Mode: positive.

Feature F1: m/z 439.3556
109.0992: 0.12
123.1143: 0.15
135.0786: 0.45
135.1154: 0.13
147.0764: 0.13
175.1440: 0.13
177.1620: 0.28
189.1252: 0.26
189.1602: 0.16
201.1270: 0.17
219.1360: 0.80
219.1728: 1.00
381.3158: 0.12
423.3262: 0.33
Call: Ion formula probably C30H47O2+. A better scan would help confirm this. It comes off at 472 s.

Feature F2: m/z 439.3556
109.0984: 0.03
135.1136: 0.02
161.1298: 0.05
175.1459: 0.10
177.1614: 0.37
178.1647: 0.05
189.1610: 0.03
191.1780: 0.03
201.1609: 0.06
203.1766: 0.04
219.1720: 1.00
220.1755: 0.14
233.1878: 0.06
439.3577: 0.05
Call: Ion formula probably C30H47O2+. A better scan would help confirm this. Much of the strong signal is not assigned to this ion. It comes off at 473 s.

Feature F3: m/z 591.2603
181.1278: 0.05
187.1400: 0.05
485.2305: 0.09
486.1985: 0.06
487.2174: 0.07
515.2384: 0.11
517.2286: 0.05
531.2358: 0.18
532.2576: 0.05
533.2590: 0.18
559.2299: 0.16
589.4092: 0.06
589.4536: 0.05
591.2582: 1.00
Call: Ion formula probably C35H35N4O5+. A better scan would help confirm this. It comes off at 478 s.

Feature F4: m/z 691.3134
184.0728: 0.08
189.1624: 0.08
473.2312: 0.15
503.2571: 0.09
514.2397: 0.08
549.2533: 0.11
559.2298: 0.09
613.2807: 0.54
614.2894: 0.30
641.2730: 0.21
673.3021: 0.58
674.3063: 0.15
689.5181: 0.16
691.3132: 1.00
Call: Ion formula probably C40H43N4O7+. Estimated probability 0.63. It comes off at 480 s.
Ranked candidates for C40H42N4O7 [M+H]+: C=CC1=C(C)C2=NC1=CC1NC(=C(CCC(=O)OC)C1C)C=c1[nH]c(c(C)c1C(=C)O)=CC1=NC(=C2)C2=CC=C(C(=O)OC)C(C(=O)OC)C21C 0.07; COC(=O)C1=C2Nc3ccccc3C23CCN2C4C5CC6(C(C)O)C7OC7CN7CCC8(c9ccccc9N9C3C2(C1)CC4(CC(=O)O)OC598)C76 (in silico) 0.03; none of these 0.90
Peak assignments: 184.0728 C9H12O4+•; 503.2571 C35H35O3+ loss of C5H8N4O4; 549.2533 C38H33N2O2+ loss of C2H10N2O5; 559.2298 C31H33N3O7+•; 613.2807 C38H37N4O4+ loss of C2H6O3; 641.2730 C39H37N4O5+ loss of CH6O2; 673.3021 C40H41N4O6+ loss of H2O; 691.3132 C40H43N4O7+ (precursor)

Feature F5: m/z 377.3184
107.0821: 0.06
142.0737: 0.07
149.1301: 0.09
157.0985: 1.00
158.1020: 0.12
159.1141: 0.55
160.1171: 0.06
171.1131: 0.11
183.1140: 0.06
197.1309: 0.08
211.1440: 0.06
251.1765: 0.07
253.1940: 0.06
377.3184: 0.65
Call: Ion formula probably C28H41+. A better scan would help confirm this. Much of the strong signal is not assigned to this ion. It comes off at 487 s.

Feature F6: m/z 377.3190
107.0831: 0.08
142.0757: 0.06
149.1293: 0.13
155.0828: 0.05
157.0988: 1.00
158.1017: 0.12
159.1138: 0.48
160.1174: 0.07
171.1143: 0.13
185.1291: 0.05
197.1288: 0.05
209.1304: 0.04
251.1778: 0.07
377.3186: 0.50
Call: Composition C28H41+; not identified further. A better scan would help confirm this. Much of the strong signal is not assigned to this ion. It comes off at 488 s.

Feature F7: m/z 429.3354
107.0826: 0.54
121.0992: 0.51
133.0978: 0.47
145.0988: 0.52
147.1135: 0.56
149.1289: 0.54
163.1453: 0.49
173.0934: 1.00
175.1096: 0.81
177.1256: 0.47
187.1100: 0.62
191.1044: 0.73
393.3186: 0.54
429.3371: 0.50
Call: Composition C28H45O3+; not identified further. A better scan would help confirm this. Much of the strong signal is not assigned to this ion. It comes off at 488 s.

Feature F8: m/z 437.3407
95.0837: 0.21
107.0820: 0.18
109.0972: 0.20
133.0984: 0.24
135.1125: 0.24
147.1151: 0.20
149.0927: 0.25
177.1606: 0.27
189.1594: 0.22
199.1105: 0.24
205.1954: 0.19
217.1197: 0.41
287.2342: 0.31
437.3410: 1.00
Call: Composition C30H45O2+; not identified further. A better scan would help confirm this. Much of the strong signal is not assigned to this ion. It comes off at 489 s.

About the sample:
Species: Atta texana
Mass spectrometer: maXis
Sample: method: C18 reversed phase LC, maXis Q-TOF, ESI positive; material: fungus garden; setting: fungus garden layer D; extract: dichloromethane-methanol (2:1)
Data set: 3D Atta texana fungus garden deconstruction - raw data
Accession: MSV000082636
